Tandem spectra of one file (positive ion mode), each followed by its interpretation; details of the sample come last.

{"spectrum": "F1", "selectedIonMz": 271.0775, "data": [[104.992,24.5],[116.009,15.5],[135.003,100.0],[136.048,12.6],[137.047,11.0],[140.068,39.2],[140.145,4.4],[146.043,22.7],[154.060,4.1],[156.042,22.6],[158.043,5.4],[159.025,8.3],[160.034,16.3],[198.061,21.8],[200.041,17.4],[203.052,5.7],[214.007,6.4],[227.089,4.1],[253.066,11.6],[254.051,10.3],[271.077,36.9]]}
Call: Mass differences fit NH3 to 254.051, H2O to 253.066. Retention time: 0.2 min.

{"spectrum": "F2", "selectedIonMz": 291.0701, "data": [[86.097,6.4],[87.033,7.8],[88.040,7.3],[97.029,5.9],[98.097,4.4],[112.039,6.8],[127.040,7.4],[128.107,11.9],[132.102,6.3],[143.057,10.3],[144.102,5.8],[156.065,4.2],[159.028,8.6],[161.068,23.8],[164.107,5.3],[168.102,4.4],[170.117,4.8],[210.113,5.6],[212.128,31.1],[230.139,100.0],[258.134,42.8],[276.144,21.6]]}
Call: The ion is C10H12N4NaO5+. Much of the strong signal is not assigned to this ion. Retention time: 0.4 min.

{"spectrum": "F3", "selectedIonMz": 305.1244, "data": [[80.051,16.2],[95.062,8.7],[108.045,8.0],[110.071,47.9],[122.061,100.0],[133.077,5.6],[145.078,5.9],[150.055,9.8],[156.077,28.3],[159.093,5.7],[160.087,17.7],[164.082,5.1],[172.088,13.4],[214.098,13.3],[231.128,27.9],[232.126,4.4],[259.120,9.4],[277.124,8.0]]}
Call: C14H17N4O4+; most likely C14H16N4O4 as [M+H]+. No structure assigned. Likely class: Carboxylic acids and derivatives. Retention time: 0.7 min.
Peak assignments: 259.120 = C13H15N4O2+; 214.098 = C12H12N3O+; 172.088 = C10H10N3+; 164.082 = C8H10N3O+; 160.087 = C9H10N3+; 159.093 = C10H11N2+; 156.077 = C6H10N3O2+; 150.055 = C8H8NO2+; 145.078 = C9H9N2+; 122.061 = C7H8NO+; 110.071 = C5H8N3+; 108.045 = C6H6NO+; 95.062 = C5H7N2+; 80.051 = C5H6N+
Possible structures for C14H16N4O4 [M+H]+ (probability): O=Cc1cccn1CCC(=O)NC(Cc1cnc[nH]1)C(=O)O (in silico) 14%; CC(=O)c1cccn1CC(=O)NC(Cc1cnc[nH]1)C(=O)O (in silico) 3%; none of these 83%

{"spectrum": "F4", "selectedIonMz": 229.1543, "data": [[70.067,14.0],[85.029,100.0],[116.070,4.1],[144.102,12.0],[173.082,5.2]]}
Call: The ion is C11H21N2O3+. A better scan would help confirm this. Retention time: 0.8 min.
Peak assignments: 144.102 = C7H14NO2+; 116.070 = C5H10NO2+; 85.029 = C4H5O2+

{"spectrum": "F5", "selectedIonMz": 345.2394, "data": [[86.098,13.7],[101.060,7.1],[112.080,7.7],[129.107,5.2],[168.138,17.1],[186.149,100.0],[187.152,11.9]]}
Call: C17H33N2O5+; most likely C17H32N2O5 as [M+H]+. No structure assigned. Likely class: Carboxylic acids and derivatives. Retention time: 3.4 min.
Peak assignments: 186.149 = C10H20NO2+; 168.138 = C10H18NO+; 101.060 = C5H9O2+; 86.098 = C5H12N+

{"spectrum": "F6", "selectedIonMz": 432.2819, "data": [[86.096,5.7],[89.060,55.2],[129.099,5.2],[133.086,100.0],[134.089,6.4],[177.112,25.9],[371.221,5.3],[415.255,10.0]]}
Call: [M+NH4]+ of C18H38O10, probably Nonaethylene glycol, OCCOCCOCCOCCOCCOCCOCCOCCOCCO. Likely class: Organooxygen compounds. Retention time: 3.5 min.
Peak assignments: 415.255 = C18H39O10+; 177.112 = C8H17O4+ (*CCOCCOCCOCCO); 89.060 = C4H9O2+ (*CCOCCO)
Possible structures for C18H38O10 [M+NH4]+ (probability): Nonaethylene glycol, OCCOCCOCCOCCOCCOCCOCCOCCOCCO 86%; none of these 14%

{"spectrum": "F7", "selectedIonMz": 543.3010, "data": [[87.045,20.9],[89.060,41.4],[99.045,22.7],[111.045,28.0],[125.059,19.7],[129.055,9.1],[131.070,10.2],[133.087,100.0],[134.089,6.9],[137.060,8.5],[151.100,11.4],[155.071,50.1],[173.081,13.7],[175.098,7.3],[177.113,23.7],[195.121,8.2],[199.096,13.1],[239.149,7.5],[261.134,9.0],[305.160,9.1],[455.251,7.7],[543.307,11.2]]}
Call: C24H47O13+; most likely C24H46O13 as [M+H]+. No structure assigned. Retention time: 3.7 min.
Peak assignments: 543.307 = C24H47O13+ (precursor); 455.251 = C20H39O11+; 305.160 = C14H25O7+; 261.134 = C12H21O6+; 239.149 = C10H23O6+; 199.096 = C10H15O4+; 177.113 = C8H17O4+; 175.098 = C8H15O4+; 173.081 = C8H13O4+; 155.071 = C8H11O3+; 137.060 = C8H9O2+; 131.070 = C6H11O3+; 129.055 = C6H9O3+; 125.059 = C7H9O2+; 111.045 = C6H7O2+; 99.045 = C5H7O2+; 89.060 = C4H9O2+; 87.045 = C4H7O2+

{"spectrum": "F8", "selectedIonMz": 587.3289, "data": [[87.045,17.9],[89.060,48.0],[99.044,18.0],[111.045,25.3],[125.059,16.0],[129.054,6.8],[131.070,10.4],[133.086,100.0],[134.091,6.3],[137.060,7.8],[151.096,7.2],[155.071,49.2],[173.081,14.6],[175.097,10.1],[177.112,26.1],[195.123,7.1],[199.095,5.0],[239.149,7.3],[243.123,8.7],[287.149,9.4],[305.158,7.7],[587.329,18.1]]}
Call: C26H51O14+; most likely C26H50O14 as [M+H]+. No structure assigned. Retention time: 3.8 min.
Peak assignments: 587.329 = C26H51O14+ (precursor); 305.158 = C14H25O7+; 287.149 = C14H23O6+; 243.123 = C12H19O5+; 239.149 = C10H23O6+; 199.095 = C10H15O4+; 195.123 = C8H19O5+; 177.112 = C8H17O4+; 175.097 = C8H15O4+; 173.081 = C8H13O4+; 155.071 = C8H11O3+; 151.096 = C6H15O4+; 137.060 = C8H9O2+; 131.070 = C6H11O3+; 129.054 = C6H9O3+; 125.059 = C7H9O2+; 111.045 = C6H7O2+; 99.044 = C5H7O2+; 89.060 = C4H9O2+; 87.045 = C4H7O2+

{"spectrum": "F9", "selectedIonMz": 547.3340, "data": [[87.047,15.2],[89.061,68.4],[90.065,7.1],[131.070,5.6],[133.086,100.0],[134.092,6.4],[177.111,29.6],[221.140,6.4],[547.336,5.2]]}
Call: [M+H]+ of C24H50O13, probably dodecaethylene glycol, OCCOCCOCCOCCOCCOCCOCCOCCOCCOCCOCCOCCO. Likely class: Organooxygen compounds. Retention time: 3.8 min.
Peak assignments: 547.336 = C24H51O13+ (precursor); 221.140 = C10H21O5+ (*CCOCCOCCOCCOCCO); 131.070 = C6H11O3+; 89.061 = C4H9O2+ (*CCOCCO)
Possible structures for C24H50O13 [M+H]+ (probability): dodecaethylene glycol, OCCOCCOCCOCCOCCOCCOCCOCCOCCOCCOCCOCCO 83%; none of these 17%

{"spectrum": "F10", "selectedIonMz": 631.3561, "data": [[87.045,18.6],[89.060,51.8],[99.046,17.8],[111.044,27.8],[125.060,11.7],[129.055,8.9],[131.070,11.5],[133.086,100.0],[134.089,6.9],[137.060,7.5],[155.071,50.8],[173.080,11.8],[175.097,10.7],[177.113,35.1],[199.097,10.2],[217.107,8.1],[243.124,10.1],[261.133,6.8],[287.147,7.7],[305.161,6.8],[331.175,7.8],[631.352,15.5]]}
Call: C28H55O15+; most likely C28H54O15 as [M+H]+. No structure assigned. Retention time: 3.9 min.
Peak assignments: 631.352 = C28H55O15+ (precursor); 331.175 = C16H27O7+; 305.161 = C14H25O7+; 287.147 = C21H19O+; 261.133 = C12H21O6+; 243.124 = C12H19O5+; 217.107 = C10H17O5+; 199.097 = C10H15O4+; 177.113 = C8H17O4+; 175.097 = C8H15O4+; 173.080 = C8H13O4+; 155.071 = C8H11O3+; 137.060 = C8H9O2+; 131.070 = C6H11O3+; 129.055 = C6H9O3+; 125.060 = C7H9O2+; 111.044 = C6H7O2+; 99.046 = C5H7O2+; 89.060 = C4H9O2+; 87.045 = C4H7O2+
Possible structures for C28H54O15 [M+H]+ (probability): OCCOCCOCCOCCOCCOCCOC1COC2C(OCCOCCOCCOCCOCCO)COC12 (in silico) 5%; O=C(O)CCCCC(=O)OCCOCCOCCOCCOCCOCCOCCOCCOCCOCCOCCO 4%; O=C(CCCCC(=O)OCCOCCOCCOCCOCCOCCO)OCCOCCOCCOCCOCCO (in silico) 3%; none of these 88%

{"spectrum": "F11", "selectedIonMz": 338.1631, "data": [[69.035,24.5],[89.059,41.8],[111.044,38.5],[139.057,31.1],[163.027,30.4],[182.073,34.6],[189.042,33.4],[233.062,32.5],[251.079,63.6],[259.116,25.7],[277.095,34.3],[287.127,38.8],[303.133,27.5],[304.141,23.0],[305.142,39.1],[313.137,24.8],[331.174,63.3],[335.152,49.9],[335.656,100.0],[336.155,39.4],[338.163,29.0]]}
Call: Fragments with one fitting formula: 89.059 C4H9O2+, 69.035 C4H5O+. Commonly read as 89.059 (polyethylene glycol unit), though other structures fit. Retention time: 3.9 min.

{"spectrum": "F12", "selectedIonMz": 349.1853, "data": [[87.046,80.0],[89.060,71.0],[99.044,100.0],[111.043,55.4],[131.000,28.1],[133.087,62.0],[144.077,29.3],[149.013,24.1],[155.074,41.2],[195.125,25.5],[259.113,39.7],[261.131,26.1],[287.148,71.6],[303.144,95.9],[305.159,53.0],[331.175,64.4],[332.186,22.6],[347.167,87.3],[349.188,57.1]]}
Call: Mass differences fit H2O to 331.175, C2H6O to 303.144. Fragments with one fitting formula: 89.060 C4H9O2+. Commonly read as 89.060 (polyethylene glycol unit), though other structures fit. Retention time: 3.9 min.

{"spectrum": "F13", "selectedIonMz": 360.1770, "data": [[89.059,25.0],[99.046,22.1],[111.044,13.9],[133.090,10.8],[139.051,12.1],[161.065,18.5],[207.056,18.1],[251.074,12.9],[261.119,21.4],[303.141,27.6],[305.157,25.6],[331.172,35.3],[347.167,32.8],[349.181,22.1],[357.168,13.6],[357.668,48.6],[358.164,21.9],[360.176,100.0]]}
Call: Ion formula probably C24H23FNO+. A better scan would help confirm this. Retention time: 4.0 min.

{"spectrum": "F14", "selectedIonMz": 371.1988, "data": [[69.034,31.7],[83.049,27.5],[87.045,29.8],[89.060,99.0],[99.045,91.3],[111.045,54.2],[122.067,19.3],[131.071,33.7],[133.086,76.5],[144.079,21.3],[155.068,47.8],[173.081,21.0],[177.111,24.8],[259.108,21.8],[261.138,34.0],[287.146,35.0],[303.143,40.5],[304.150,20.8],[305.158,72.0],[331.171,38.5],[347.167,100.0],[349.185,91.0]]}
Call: Fragments with one fitting formula: 89.060 C4H9O2+, 87.045 C4H7O2+. Commonly read as 89.060 (polyethylene glycol unit), though other structures fit. Retention time: 4.0 min.

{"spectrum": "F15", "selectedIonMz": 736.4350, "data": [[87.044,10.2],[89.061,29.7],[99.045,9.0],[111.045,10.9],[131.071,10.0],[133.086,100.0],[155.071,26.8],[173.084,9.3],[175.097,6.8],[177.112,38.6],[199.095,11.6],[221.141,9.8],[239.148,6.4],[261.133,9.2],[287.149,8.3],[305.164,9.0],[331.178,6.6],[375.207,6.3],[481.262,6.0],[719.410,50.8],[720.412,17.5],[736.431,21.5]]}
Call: Ion formula probably C32H66NO17+. Retention time: 4.0 min.
Peak assignments: 736.431 = C32H66NO17+ (precursor); 719.410 = C32H63O17+; 331.178 = C16H27O7+; 287.149 = C14H23O6+; 261.133 = C12H21O6+; 239.148 = C10H23O6+; 221.141 = C10H21O5+; 199.095 = C10H15O4+; 177.112 = C8H17O4+; 175.097 = C8H15O4+; 155.071 = C8H11O3+; 131.071 = C6H11O3+; 111.045 = C6H7O2+; 99.045 = C5H7O2+; 89.061 = C4H9O2+; 87.044 = C4H7O2+

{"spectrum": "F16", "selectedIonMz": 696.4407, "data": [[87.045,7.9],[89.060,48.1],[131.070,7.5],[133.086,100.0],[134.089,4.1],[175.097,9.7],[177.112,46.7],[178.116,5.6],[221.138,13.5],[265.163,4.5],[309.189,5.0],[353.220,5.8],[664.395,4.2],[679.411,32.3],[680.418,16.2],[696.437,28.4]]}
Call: [M+NH4]+ of C30H62O16, probably HO-PEG15-OH, OCCOCCOCCOCCOCCOCCOCCOCCOCCOCCOCCOCCOCCOCCOCCO. Likely class: Organooxygen compounds. Retention time: 4.1 min.
Peak assignments: 696.437 = C30H66NO16+ (precursor); 679.411 = C30H63O16+; 353.220 = C16H33O8+ (*CCOCCOCCOCCOCCOCCOCCOCCO); 309.189 = C14H29O7+ (*CCOCCOCCOCCOCCOCCOCCO); 221.138 = C10H21O5+ (*CCOCCOCCOCCOCCO); 177.112 = C8H17O4+ (*CCOCCOCCOCCO); 175.097 = C8H15O4+; 131.070 = C6H11O3+; 89.060 = C4H9O2+ (*CCOCCO); 87.045 = C4H7O2+
Possible structures for C30H62O16 [M+NH4]+ (probability): HO-PEG15-OH, OCCOCCOCCOCCOCCOCCOCCOCCOCCOCCOCCOCCOCCOCCOCCO 75%; none of these 25%

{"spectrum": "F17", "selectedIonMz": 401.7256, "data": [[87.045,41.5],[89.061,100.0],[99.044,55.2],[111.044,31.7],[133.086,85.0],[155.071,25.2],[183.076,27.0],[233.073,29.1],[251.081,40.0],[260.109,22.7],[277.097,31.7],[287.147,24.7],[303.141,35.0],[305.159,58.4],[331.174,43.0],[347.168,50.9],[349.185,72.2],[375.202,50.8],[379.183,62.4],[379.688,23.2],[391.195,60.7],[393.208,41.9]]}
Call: Fragments with one fitting formula: 89.061 C4H9O2+, 87.045 C4H7O2+. Commonly read as 89.061 (polyethylene glycol unit), though other structures fit. Retention time: 4.1 min.

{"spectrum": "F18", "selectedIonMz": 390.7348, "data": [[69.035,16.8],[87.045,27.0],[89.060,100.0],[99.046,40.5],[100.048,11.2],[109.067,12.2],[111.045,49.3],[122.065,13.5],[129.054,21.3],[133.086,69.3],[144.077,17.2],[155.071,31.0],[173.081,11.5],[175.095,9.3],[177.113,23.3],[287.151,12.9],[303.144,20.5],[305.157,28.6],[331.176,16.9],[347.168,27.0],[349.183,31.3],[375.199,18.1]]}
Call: Fragments with one fitting formula: 89.060 C4H9O2+, 87.045 C4H7O2+. Commonly read as 89.060 (polyethylene glycol unit), though other structures fit. Retention time: 4.1 min.

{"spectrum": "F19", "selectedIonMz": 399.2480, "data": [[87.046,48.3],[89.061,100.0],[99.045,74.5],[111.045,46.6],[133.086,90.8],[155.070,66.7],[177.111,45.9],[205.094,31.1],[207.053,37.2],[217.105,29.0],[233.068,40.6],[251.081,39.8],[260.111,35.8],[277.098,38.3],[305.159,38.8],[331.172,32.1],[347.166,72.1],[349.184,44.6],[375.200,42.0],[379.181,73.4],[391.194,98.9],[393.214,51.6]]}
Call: Fragments with one fitting formula: 89.061 C4H9O2+, 87.046 C4H7O2+. Commonly read as 89.061 (polyethylene glycol unit), though other structures fit. Retention time: 4.1 min.

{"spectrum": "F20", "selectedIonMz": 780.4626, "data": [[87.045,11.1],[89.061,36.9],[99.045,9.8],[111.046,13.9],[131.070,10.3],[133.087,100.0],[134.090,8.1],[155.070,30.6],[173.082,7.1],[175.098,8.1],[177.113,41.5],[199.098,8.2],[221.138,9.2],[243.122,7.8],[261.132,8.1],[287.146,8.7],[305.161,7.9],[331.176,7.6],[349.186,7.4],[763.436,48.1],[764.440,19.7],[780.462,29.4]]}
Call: Mass differences fit NH3 to 763.436. Fragments with one fitting formula: 89.061 C4H9O2+, 87.045 C4H7O2+. Commonly read as 89.061 (polyethylene glycol unit), though other structures fit. Retention time: 4.1 min.

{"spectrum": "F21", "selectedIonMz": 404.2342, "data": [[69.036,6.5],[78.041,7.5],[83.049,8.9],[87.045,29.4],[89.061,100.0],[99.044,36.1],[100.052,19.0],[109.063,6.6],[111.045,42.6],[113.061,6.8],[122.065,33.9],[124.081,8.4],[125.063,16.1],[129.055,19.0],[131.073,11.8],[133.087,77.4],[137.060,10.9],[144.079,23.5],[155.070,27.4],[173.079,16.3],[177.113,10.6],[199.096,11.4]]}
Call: Fragments with one fitting formula: 113.061 C6H9O2+, 89.061 C4H9O2+, 87.045 C4H7O2+. Commonly read as 89.061 (polyethylene glycol unit), though other structures fit. Retention time: 4.1 min.

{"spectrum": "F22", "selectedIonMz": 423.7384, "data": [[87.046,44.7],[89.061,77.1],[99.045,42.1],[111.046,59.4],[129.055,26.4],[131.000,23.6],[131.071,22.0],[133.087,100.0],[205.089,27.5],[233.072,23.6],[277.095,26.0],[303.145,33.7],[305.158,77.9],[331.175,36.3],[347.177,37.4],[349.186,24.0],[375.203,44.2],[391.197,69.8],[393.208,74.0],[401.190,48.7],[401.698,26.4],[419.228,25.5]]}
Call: Fragments with one fitting formula: 89.061 C4H9O2+, 87.046 C4H7O2+. Commonly read as 89.061 (polyethylene glycol unit), though other structures fit. Retention time: 4.2 min.

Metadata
Source given for the study: food metagenome
Mass spectrometer: maXis
Preparation in this study: Standard ethanol extraction; C18 reversed-phase UHPLC; Bruker maXis Impact Q-TOF, positive polarity data-dependent MS/MS.
Extract: ethanol
Method: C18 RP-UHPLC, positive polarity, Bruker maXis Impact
Dataset: GFOP - Food - Plate5 meat
Keywords: Global FoodOmics, food, metabolome, meat, raw, microbiome
